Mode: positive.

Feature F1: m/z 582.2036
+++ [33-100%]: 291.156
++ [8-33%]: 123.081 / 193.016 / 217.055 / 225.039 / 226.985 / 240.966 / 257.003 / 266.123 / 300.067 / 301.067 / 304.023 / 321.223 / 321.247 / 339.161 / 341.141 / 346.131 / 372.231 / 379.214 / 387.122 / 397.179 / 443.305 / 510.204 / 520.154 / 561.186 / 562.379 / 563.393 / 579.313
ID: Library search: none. No formula scored well. By mass alone: 123.081 C8H11O+. RT 449 s.

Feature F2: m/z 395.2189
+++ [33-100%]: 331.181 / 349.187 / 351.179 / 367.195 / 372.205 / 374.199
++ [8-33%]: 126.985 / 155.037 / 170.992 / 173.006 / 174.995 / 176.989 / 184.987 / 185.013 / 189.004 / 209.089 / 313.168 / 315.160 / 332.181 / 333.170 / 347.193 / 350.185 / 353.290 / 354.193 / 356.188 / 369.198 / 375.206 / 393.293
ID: Probably not a sample metabolite as such: iron adduct ion, FeC17H38N3O2Na+. Estimated probability 0.70. RT 452 s.

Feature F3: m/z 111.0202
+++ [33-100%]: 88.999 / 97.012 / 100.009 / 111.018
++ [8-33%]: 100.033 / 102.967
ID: Ion formula probably C2H8O3P+. This scan alone may not settle the call. RT 455 s.

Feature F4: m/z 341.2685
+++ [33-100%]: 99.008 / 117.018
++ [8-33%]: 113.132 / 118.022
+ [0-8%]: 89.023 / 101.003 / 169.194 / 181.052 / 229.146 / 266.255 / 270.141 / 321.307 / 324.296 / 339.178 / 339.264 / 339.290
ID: Likely Bis(2-ethylhexyl), CCCCC(CC)COC(=O)C=CC(=O)OCC(CC)CCCC (C20H36O4, [M+H]+). Class: Fatty Acyls. Estimated probability 0.76. RT 470 s.
Possible structures for C20H36O4 [M+H]+ (probability): Bis(2-ethylhexyl), CCCCC(CC)COC(=O)C=CC(=O)OCC(CC)CCCC, p=0.76; other, p=0.24

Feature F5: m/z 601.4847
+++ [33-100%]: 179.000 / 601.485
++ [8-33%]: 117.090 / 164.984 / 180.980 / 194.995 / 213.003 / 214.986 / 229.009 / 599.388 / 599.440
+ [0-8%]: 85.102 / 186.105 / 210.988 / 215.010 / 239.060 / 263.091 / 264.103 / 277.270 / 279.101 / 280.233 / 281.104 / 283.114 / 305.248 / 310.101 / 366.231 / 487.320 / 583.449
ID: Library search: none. No formula scored well. By mass alone: 85.102 C6H13+. RT 478 s.

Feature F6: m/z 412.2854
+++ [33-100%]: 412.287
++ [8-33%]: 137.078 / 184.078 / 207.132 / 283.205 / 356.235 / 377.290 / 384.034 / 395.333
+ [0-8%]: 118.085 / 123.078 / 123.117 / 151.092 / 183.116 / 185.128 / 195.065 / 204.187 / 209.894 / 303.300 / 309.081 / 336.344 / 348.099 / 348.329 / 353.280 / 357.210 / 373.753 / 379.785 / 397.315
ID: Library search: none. No formula scored well. By mass alone: 123.117 C9H15+, 118.085 C5H12NO2+. RT 483 s.

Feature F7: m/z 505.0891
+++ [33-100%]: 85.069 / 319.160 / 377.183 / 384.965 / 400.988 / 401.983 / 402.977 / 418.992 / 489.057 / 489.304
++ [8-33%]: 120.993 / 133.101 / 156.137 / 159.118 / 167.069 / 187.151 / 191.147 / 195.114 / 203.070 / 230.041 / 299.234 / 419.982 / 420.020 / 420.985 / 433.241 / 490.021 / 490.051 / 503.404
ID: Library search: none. No formula scored well. By mass alone: 133.101 C10H13+. RT 498 s.

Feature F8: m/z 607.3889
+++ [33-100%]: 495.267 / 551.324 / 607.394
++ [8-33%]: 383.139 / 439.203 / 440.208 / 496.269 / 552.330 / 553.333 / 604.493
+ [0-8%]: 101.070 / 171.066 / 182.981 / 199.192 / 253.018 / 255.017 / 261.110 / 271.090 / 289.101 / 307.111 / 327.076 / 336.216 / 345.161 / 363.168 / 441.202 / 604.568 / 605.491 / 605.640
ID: Ion formula probably C38H56O4P+. This scan alone may not settle the call. Estimated probability 0.74. RT 513 s.

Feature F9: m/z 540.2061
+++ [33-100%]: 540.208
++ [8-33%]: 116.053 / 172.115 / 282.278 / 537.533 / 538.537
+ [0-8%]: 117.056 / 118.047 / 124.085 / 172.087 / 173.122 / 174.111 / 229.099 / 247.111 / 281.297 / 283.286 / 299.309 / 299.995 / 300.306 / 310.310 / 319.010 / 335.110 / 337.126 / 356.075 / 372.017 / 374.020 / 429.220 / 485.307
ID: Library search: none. No formula scored well. RT 538 s.

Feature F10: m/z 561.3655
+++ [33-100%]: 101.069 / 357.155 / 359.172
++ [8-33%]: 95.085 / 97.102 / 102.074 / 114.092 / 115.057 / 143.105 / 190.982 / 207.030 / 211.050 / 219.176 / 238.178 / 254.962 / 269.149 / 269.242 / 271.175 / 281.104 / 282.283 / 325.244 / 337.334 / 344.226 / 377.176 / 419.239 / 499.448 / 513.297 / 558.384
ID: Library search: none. No formula scored well. By mass alone: 114.092 C6H12NO+, 97.102 C7H13+, 95.085 C7H11+. RT 538 s.

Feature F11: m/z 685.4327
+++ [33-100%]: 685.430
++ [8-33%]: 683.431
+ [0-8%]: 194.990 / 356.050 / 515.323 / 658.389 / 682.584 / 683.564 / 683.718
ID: The ion is C42H63NaO4P+. Another ion of the same compound would help confirm this. RT 592 s.

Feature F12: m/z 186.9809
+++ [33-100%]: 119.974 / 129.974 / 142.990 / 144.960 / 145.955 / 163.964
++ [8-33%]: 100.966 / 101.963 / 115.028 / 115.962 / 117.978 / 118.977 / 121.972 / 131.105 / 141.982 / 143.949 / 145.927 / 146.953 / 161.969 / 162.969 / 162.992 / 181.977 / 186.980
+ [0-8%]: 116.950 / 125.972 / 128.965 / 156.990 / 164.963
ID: Reads as inorganic or metal-containing ion. Estimated probability 0.80. RT 599 s.

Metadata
Sample origin: Homo sapiens
MS platform: maXis
Preparation in this study: Saliva extracted with methanol-water (4:1); reverse-phase C18 LC-MS/MS, positive electrospray ionisation, maXis QTOF; features processed with MZmine2 and GNPS.
Run details: method: C18 reverse phase, ESI positive, maXis; dentition stage: Mixed; extract: methanol-water (4:1); material: saliva; clinical group: severe dental caries
Dataset: Children Saliva
Accession: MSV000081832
